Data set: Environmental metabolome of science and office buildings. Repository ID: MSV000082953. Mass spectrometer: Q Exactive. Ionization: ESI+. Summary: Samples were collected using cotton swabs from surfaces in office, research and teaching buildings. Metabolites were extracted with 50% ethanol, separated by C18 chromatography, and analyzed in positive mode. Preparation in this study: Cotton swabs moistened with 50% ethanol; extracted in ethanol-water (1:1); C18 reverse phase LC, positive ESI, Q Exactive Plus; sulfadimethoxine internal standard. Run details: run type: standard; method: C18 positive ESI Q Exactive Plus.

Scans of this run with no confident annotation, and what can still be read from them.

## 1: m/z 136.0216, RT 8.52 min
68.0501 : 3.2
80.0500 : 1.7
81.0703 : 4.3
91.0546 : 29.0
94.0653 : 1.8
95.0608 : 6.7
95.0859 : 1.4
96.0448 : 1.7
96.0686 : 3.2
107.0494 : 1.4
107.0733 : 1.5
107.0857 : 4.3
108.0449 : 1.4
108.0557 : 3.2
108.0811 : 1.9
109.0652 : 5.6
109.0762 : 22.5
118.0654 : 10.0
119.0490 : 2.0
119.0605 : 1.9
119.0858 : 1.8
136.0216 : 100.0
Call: Ion formula probably C7H6NS+. The call may need more than this one scan.

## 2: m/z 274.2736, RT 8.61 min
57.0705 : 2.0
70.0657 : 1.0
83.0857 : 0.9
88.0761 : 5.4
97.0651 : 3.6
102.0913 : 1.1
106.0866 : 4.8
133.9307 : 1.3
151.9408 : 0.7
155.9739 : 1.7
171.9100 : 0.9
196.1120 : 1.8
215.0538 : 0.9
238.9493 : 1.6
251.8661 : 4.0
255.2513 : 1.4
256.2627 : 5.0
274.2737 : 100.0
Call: [M+H]+ of C16H35NO2; a weak lead is Lauryldiethanolamine, CCCCCCCCCCCCN(CCO)CCO or something close to it.

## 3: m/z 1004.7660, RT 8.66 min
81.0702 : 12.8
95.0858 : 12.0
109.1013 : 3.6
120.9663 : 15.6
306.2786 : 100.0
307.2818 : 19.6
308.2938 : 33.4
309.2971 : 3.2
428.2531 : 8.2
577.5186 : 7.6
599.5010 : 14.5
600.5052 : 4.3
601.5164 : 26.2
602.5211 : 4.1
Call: C59H107NO9P+; most likely C59H106NO9P as [M+H]+. No structure assigned. Class: Glycerophospholipids.
Peak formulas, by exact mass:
577.5186 C37H69O4+
306.2786 C20H36NO+
95.0858 C7H11+
81.0702 C6H9+
Ranked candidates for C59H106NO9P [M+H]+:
0.30 CCCCCC=CCC=CCCCCCCCC(=O)NCCOP(=O)(O)OCC(COC(=O)CCCCCCCC=CCCCCCCCC)OC(=O)CCCCCCCC=CCC=CCCCCC
0.70 other

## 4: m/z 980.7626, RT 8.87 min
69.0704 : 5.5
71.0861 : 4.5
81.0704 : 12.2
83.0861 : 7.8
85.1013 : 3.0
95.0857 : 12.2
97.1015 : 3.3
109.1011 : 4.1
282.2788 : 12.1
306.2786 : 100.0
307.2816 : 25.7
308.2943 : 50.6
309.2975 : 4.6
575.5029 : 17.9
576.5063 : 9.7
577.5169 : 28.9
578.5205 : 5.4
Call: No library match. No formula scored well. By mass alone: 95.0857 C7H11+, 83.0861 C6H11+, 81.0704 C6H9+, 69.0704 C5H9+.

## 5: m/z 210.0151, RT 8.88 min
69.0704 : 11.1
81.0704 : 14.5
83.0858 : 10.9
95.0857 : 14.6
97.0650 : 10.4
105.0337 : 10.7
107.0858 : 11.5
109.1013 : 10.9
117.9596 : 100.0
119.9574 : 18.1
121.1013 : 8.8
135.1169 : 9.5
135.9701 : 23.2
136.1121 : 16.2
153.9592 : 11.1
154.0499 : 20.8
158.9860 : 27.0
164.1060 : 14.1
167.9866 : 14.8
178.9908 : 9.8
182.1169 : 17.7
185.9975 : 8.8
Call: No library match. No formula scored well.

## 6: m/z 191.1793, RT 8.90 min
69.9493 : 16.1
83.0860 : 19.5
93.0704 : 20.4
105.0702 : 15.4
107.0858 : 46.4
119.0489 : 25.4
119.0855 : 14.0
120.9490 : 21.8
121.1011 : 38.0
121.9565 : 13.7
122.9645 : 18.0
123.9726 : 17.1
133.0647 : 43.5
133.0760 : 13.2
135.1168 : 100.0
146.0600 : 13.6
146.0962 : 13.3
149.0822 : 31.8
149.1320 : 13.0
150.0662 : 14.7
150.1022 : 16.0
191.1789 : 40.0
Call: The ion is C14H23+.

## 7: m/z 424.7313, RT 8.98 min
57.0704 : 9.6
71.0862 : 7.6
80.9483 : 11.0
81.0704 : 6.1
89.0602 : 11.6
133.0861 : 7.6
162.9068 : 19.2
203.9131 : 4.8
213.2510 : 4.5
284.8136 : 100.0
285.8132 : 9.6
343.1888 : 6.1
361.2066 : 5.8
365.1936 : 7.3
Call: Reads as inorganic or metal-containing ion.

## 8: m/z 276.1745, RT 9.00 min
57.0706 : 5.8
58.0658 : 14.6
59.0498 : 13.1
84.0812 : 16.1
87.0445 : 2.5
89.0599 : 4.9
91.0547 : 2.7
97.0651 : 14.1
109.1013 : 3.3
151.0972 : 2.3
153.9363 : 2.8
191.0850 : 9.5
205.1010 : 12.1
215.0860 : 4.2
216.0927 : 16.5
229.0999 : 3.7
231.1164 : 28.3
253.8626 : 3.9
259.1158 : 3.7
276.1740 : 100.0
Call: [M+H]+ of C20H21N, probably cyclobenzaprine, CN(C)CCC=C1c2ccccc2C=Cc2ccccc21. Class: Dibenzocycloheptenes.
Peak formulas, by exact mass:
276.1740 precursor
231.1164 C18H15+ (C2H7N lost)
205.1010 C16H13+ from *C=C1c2ccccc2C=Cc2ccccc21
191.0850 C15H11+ (C5H11N lost)
109.1013 C8H13+
91.0547 C7H7+ benzyl/tropylium
84.0812 C5H10N+
58.0658 C3H8N+ dimethyliminium
57.0706 C4H9+
Ranked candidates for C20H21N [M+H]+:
0.70 cyclobenzaprine, CN(C)CCC=C1c2ccccc2C=Cc2ccccc21
0.30 other

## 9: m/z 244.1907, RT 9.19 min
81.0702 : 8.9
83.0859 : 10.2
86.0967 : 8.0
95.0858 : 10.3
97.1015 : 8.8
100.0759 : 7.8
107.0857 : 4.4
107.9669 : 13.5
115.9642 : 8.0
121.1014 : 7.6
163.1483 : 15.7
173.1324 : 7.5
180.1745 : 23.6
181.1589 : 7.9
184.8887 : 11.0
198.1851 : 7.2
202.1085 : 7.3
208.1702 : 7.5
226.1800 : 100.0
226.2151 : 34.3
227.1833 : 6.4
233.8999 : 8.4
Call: C13H26NO3+; most likely C13H25NO3 as [M+H]+. No structure assigned.
Peak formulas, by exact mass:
226.1800 C13H24NO2+ (H2O lost)
208.1702 C13H22NO+ (2 H2O lost)
198.1851 C12H24NO+ (CH2O2 lost)
181.1589 C12H21O+ (CH5NO2 lost)
180.1745 C12H22N+ (CH2O2 + H2O lost)
173.1324 C13H17+ (H9NO3 lost)
163.1483 C12H19+ (CH7NO3 lost)
121.1014 C9H13+
107.0857 C8H11+
100.0759 C5H10NO+
97.1015 C7H13+
95.0858 C7H11+
86.0967 C5H12N+
83.0859 C6H11+
81.0702 C6H9+
Ranked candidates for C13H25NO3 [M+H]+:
0.09 CN(C)C(=O)CCCCCCCCCC(=O)O (in silico)
0.04 N-Undecanoylglycine, CCCCCCCCCCC(=O)NCC(=O)O
0.04 12-formamidododecanoic acid, O=CNCCCCCCCCCCCC(=O)O
0.03 12-(methylamino)-12-oxododecanoic acid, CNC(=O)CCCCCCCCCCC(=O)O
0.80 other

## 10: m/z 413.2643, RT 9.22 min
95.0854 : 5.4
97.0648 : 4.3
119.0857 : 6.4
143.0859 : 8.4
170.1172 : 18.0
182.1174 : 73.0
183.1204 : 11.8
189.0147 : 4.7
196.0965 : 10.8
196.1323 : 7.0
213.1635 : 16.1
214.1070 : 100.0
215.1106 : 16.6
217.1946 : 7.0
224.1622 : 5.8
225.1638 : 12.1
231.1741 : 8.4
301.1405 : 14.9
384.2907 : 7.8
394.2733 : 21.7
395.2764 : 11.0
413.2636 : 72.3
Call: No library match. Formula candidates: C21H37N2O6+ 0.32. By mass alone: 143.0859 C11H11+, 119.0857 C9H11+, 95.0854 C7H11+.

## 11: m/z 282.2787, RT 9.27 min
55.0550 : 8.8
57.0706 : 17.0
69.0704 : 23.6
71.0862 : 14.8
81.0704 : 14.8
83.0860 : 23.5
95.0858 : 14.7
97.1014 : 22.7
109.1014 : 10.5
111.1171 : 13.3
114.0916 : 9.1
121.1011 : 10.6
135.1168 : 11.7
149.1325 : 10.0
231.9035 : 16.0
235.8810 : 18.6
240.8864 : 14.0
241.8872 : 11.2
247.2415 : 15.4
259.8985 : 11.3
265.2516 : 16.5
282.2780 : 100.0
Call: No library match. Formula candidates: C18H36NO+ 0.52. Top candidate: [M+H]+ of C18H35NO. Assuming C18H36NO+: main product ions: 149.1325 C11H17+, 135.1168 C10H15+, 121.1011 C9H13+, 114.0916 C6H12NO+, 111.1171 C8H15+, 109.1014 C8H13+, 97.1014 C7H13+, 95.0858 C7H11+, 83.0860 C6H11+, 81.0704 C6H9+, 71.0862 C5H11+, 69.0704 C5H9+, 57.0706 C4H9+, 55.0550 C4H7+. Losses from the precursor: H2O + NH3 to 247.2415.

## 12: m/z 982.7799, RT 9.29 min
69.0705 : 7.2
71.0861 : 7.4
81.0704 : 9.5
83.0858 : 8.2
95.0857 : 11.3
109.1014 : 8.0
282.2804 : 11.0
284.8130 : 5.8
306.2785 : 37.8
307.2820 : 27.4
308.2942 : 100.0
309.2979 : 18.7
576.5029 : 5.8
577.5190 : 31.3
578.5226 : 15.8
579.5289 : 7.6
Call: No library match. No formula scored well. By mass alone: 109.1014 C8H13+, 95.0857 C7H11+, 83.0858 C6H11+, 81.0704 C6H9+, 71.0861 C5H11+, 69.0705 C5H9+.

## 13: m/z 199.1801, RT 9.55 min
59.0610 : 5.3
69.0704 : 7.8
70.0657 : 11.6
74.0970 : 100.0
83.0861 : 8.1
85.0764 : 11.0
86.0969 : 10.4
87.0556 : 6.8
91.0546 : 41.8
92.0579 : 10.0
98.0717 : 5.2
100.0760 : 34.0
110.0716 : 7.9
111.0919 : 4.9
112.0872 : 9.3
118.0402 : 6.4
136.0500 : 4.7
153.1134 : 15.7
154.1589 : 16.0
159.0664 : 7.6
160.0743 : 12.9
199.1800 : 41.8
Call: C11H23N2O+; most likely C11H22N2O as [M+H]+. No structure assigned. A better scan would help confirm this.
Peak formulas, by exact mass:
199.1800 precursor
154.1589 C10H20N+ (CH3NO lost)
111.0919 C6H11N2+ (C5H12O lost)
100.0760 C5H10NO+ (C6H13N lost)
91.0546 C7H7+
87.0556 C3H7N2O+
86.0969 C5H12N+
85.0764 C4H9N2+
83.0861 C6H11+
74.0970 C4H12N+
70.0657 C4H8N+
69.0704 C5H9+
59.0610 C2H7N2+
Ranked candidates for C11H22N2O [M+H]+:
0.27 3-cyclohexyl-1,1-diethylurea, CCN(CC)C(=O)NC1CCCCC1
0.73 other

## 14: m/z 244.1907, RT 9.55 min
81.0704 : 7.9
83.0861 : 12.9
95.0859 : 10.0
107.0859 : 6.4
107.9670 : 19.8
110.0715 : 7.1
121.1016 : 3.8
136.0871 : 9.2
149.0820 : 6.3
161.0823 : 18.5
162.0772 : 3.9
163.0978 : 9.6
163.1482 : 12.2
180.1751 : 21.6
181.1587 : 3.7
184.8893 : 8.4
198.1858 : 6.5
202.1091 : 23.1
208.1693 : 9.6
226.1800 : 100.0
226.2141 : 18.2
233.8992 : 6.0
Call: [M+H]+ of C13H25NO3; a weak lead is N-Undecanoylglycine, CCCCCCCCCCC(=O)NCC(=O)O or something close to it. Class: Carboxylic acids and derivatives.
Peak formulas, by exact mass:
226.1800 C13H24NO2+ (H2O lost)
208.1693 C13H22NO+ (2 H2O lost)
198.1858 C12H24NO+ (CH2O2 lost)
180.1751 C12H22N+ (CH2O2 + H2O lost)
163.1482 C12H19+ (CH7NO3 lost)
107.0859 C8H11+
95.0859 C7H11+
83.0861 C6H11+
81.0704 C6H9+
Ranked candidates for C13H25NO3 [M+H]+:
0.51 N-Undecanoylglycine, CCCCCCCCCCC(=O)NCC(=O)O
0.49 other

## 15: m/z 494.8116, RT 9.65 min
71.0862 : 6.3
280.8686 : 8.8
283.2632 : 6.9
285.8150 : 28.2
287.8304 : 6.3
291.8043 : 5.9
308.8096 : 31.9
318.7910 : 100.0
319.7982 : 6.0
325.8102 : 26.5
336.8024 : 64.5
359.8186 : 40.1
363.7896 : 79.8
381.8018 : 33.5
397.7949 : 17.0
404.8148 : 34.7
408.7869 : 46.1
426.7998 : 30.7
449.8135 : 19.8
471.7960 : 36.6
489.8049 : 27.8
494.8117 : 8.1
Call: Reads as inorganic or metal-containing ion.

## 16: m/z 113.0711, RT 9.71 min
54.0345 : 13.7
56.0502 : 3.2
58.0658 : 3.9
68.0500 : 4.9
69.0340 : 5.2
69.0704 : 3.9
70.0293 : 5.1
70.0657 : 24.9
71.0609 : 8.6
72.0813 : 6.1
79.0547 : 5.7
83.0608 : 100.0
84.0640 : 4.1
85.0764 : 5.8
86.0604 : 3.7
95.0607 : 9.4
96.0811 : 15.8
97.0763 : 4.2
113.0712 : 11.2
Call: C5H9N2O+; most likely C5H8N2O as [M+H]+. No structure assigned.
Peak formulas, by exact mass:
113.0712 precursor
95.0607 C5H7N2+ (H2O lost)
85.0764 C4H9N2+ (CO lost)
83.0608 C4H7N2+ (CH2O lost)
71.0609 C3H7N2+ (C2H2O lost)
70.0657 C4H8N+ (HNCO lost)
70.0293 C3H4NO+ (C2H5N lost)
69.0340 C4H5O+ (CH4N2 lost)
68.0500 C4H6N+ (CH3NO lost)
54.0345 C3H4N+ (C2H5NO lost)

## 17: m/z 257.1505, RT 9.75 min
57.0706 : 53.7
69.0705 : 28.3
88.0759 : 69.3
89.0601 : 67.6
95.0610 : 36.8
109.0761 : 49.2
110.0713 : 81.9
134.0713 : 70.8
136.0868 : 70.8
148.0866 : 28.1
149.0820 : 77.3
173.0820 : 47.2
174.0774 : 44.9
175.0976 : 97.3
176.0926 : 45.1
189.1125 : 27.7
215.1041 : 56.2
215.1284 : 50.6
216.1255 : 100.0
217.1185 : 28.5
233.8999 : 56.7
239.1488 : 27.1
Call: Ion formula probably C15H22NaO2+. Another ion of the same compound would help confirm this.

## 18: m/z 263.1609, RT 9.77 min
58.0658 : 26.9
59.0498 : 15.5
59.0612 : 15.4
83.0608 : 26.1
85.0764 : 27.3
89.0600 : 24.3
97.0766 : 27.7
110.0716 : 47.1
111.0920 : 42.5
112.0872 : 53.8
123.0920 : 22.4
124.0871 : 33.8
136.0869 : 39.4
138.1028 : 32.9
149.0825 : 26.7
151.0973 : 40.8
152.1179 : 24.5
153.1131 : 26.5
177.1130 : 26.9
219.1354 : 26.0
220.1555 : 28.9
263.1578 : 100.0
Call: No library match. Formula candidates: C12H19N6O+ 0.41. Losses from the precursor: HNCO to 220.1555. By mass alone: 149.0825 C7H9N4+, 138.1028 C7H12N3+, 136.0869 C7H10N3+, 124.0871 C6H10N3+, 112.0872 C5H10N3+, 111.0920 C6H11N2+, 110.0716 C5H8N3+, 97.0766 C5H9N2+, 89.0600 C4H9O2+, 85.0764 C4H9N2+, 83.0608 C4H7N2+, 59.0498 C3H7O+, 58.0658 C3H8N+.

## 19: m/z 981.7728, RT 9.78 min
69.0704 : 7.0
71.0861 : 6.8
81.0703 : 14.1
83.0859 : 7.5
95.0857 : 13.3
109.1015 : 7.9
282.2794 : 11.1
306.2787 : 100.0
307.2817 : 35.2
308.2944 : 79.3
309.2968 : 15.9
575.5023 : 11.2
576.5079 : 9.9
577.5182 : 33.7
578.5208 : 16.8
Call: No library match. No formula scored well. By mass alone: 109.1015 C8H13+, 95.0857 C7H11+, 83.0859 C6H11+, 81.0703 C6H9+, 71.0861 C5H11+, 69.0704 C5H9+.

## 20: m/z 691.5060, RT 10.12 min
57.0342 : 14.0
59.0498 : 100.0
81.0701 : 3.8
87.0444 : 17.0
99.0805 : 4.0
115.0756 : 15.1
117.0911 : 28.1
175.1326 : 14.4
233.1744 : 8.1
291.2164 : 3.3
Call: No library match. Formula candidates: C41H72O6P+ 0.62. Top candidate: [M+H]+ of C41H71O6P. Assuming C41H72O6P+: fragment formulas: 175.1326 C9H19O3+, 117.0911 C6H13O2+, 115.0756 C6H11O2+, 87.0444 C4H7O2+, 59.0498 C3H7O+, 57.0342 C3H5O+.

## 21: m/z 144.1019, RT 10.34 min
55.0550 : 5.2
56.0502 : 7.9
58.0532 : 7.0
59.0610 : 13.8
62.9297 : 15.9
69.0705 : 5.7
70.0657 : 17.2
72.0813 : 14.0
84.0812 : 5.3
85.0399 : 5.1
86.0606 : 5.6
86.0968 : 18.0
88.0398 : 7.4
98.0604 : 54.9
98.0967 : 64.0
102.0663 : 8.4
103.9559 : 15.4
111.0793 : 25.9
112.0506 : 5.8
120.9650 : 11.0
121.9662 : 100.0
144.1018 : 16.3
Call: Ion formula probably C7H14NO2+.

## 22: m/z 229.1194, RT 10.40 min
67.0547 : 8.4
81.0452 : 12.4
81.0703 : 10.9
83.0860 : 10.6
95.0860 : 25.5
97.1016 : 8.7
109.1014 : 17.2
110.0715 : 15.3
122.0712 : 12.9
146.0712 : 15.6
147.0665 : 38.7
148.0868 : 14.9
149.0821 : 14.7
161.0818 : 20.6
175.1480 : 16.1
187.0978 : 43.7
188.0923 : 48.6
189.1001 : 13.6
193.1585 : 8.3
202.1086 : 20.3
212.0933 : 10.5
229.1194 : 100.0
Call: Ion formula probably C11H13N6+. The call may need more than this one scan.
Peak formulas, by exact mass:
229.1194 precursor
212.0933 C11H10N5+ (NH3 lost)
202.1086 C10H12N5+ (HCN lost)
187.0978 C10H11N4+ (CH2N2 lost)
161.0818 C8H9N4+ (C3H4N2 lost)
149.0821 C7H9N4+ (C4H4N2 lost)
148.0868 C8H10N3+ (C3H3N3 lost)
147.0665 C7H7N4+ (C4H6N2 lost)
146.0712 C8H8N3+ (C3H5N3 lost)
122.0712 C6H8N3+
110.0715 C5H8N3+
95.0860 C7H11+
81.0703 C6H9+
81.0452 C4H5N2+
67.0547 C5H7+
